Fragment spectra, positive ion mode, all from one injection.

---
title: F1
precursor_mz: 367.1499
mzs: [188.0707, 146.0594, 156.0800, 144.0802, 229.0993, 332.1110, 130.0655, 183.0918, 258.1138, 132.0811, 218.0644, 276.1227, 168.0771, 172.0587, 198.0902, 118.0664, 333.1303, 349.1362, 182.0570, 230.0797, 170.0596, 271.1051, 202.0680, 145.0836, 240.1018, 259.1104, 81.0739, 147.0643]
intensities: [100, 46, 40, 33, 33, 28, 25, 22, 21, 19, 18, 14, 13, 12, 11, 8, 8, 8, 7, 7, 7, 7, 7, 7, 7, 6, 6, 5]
Tentatively 1-beta-D-Glucopyranosyl-L-tryptophan, NC(Cc1cn(C2OC(CO)C(O)C(O)C2O)c2ccccc12)C(=O)O (C17H22N2O7, [M+H]+). Confidence 0.70. RT 0.9 min.
Structure candidates for C17H22N2O7 [M+H]+, most likely first: 1-beta-D-Glucopyranosyl-L-tryptophan, NC(Cc1cn(C2OC(CO)C(O)C(O)C2O)c2ccccc12)C(=O)O (0.70) | Tryptophan 2-C-mannoside, NC(Cc1c(C2OC(CO)C(O)C(O)C2O)[nH]c2ccccc12)C(=O)O (0.09) | other (0.21)

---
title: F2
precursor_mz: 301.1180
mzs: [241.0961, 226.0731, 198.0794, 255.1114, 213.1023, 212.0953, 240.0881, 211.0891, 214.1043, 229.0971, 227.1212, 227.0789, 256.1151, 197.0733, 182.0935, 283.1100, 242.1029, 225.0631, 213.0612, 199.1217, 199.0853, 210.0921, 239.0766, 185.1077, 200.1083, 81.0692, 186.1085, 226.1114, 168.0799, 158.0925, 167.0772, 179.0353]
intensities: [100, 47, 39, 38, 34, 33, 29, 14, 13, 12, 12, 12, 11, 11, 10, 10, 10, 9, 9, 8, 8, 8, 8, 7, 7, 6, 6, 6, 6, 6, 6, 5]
Precursor loses CH2O2 to 255.1114, C2H4O2 to 241.0961. Likely formula C16H16N2O4 ([M+H]+, ion C16H17N2O4+). Confidence 0.82. RT 4.4 min.

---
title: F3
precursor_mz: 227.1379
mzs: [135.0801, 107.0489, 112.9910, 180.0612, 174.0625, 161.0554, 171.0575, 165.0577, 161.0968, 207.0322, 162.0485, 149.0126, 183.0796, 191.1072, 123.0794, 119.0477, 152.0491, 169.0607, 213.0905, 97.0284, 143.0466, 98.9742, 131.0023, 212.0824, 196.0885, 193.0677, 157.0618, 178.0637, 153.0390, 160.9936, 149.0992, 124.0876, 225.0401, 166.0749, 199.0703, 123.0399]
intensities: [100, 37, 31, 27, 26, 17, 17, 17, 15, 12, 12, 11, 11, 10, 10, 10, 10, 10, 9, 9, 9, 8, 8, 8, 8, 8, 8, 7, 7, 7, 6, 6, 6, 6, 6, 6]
Small ions: 169.0607 C7H9N2O3+, 107.0489 C7H7O+, 97.0284 C5H5O2+. RT 4.8 min.

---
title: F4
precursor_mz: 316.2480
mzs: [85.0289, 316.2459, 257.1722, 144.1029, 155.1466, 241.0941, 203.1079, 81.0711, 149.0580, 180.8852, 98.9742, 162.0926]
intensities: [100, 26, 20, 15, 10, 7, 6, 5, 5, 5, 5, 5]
Small ions: 85.0289 C4H5O2+. Candidate ion formulas, none certain: C17H34NO4+, score 0.14. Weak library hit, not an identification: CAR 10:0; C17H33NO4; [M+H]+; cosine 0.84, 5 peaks. RT 5.4 min.

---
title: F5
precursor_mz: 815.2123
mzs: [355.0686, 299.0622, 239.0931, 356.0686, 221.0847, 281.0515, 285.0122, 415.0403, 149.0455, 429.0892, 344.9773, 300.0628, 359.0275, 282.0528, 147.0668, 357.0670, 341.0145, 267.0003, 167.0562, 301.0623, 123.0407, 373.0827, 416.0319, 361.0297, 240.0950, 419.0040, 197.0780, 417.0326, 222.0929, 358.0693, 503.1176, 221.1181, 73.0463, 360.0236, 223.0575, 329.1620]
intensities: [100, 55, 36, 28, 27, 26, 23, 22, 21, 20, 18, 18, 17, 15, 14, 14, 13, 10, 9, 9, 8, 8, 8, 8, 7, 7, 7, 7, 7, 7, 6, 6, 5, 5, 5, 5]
Small ions: 167.0562 C6H7N4O2+, 149.0455 C6H5N4O+, 147.0668 C7H7N4+. RT 11.0 min.

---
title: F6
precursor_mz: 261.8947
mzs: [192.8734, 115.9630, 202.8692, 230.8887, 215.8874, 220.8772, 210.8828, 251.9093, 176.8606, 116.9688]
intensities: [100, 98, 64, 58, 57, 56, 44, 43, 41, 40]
Reads as inorganic or metal-containing ion. Confidence 0.65. RT 11.3 min.

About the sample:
Species: Homo sapiens
MS platform: maXis
Preparation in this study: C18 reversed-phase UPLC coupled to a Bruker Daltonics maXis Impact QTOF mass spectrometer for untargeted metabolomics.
Method: C18 RP-UPLC, Bruker maXis Impact
Title: ONR Fecal match - ONR Plasma match
Accession: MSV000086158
